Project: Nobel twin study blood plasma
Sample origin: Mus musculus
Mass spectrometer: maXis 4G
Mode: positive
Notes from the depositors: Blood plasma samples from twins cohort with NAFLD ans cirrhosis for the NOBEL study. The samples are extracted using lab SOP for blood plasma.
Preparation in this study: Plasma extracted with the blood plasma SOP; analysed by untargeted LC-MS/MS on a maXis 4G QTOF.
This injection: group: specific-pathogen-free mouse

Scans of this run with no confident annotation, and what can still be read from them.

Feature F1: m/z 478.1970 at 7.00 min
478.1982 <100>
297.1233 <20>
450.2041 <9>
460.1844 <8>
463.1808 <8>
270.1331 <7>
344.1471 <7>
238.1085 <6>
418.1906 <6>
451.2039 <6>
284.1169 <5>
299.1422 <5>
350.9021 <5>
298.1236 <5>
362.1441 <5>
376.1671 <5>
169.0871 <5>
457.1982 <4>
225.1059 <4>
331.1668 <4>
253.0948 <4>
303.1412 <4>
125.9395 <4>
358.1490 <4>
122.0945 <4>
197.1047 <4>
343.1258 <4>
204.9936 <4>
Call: Best ion formula, uncertain: C26H28N3O6+. A better scan would help confirm this. Confidence 0.85.
Peaks: 169.0871: C9H13O3+; 197.1047: C10H15NO3+•; 238.1085: C12H16NO4+; 253.0948: C12H15NO5+•; 284.1169: C16H16N2O3+•; 297.1233: C14H19NO6+•; 298.1236: C21H16NO+; 299.1422: C17H19N2O3+; 303.1412: C21H19O2+; 331.1668: C18H23N2O4+; 343.1258: C25H15N2+; 362.1441: C25H18N2O+•; 376.1671: C22H22N3O3+; 418.1906: C25H26N2O4+•; 450.2041: C25H28N3O5+ loss of CO; 478.1982: C26H28N3O6+ (precursor)

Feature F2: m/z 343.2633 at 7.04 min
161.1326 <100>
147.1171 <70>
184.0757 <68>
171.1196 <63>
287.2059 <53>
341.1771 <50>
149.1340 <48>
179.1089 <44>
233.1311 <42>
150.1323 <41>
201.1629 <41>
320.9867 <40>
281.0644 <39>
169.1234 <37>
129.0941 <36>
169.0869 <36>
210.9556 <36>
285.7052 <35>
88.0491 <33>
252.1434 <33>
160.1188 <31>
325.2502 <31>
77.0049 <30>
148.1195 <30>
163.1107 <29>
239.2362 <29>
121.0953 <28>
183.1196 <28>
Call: By mass alone: 169.1234 C10H17O2+, 161.1326 C12H17+, 149.1340 C11H17+, 147.1171 C11H15+.

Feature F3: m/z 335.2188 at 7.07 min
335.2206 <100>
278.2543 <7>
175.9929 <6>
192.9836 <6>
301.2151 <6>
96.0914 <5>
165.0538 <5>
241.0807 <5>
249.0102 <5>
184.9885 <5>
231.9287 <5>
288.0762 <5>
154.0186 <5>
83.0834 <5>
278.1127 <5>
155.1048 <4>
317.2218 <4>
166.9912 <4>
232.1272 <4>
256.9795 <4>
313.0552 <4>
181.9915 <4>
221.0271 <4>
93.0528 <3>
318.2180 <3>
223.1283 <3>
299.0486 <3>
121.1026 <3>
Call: Best ion formula, uncertain: C18H32NaO4+. A better scan would help confirm this.

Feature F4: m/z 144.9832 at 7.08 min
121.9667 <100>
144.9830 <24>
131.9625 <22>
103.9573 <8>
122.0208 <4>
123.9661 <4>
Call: Likely inorganic or metal-containing ion. Confidence 0.80.

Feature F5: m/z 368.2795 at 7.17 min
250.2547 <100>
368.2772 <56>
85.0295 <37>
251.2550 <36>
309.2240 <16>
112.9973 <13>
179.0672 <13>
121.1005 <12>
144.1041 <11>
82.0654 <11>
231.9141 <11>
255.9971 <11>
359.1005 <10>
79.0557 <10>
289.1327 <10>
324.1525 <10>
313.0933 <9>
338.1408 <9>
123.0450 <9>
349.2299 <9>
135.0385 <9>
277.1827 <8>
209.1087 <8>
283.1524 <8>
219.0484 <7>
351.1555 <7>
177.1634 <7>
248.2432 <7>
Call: By mass alone: 123.0450 C7H7O2+, 85.0295 C4H5O2+, 82.0654 C5H8N+.

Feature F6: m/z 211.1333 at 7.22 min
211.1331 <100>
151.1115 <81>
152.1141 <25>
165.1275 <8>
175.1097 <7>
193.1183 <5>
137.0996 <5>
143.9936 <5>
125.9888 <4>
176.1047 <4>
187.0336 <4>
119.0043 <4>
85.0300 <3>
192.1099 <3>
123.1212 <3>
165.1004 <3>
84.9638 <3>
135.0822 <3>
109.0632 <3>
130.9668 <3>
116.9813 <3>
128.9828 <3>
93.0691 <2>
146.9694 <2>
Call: Composition C12H19O3+; not identified further. A better scan would help confirm this.

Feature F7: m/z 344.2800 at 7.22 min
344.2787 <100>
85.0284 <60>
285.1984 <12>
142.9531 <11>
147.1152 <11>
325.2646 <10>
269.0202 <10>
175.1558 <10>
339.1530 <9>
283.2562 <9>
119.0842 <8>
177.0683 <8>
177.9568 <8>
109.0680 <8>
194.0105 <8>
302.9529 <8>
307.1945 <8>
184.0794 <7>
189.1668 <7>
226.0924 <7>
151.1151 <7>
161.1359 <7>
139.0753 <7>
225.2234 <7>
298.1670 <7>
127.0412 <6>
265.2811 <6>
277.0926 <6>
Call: By mass alone: 85.0284 C4H5O2+.

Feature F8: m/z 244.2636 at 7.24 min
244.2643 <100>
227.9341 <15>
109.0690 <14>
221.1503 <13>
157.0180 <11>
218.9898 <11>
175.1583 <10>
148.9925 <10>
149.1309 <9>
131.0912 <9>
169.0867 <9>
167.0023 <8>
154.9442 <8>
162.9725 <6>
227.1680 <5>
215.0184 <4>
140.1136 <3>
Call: Best ion formula, uncertain: C15H34NO+. A better scan would help confirm this.
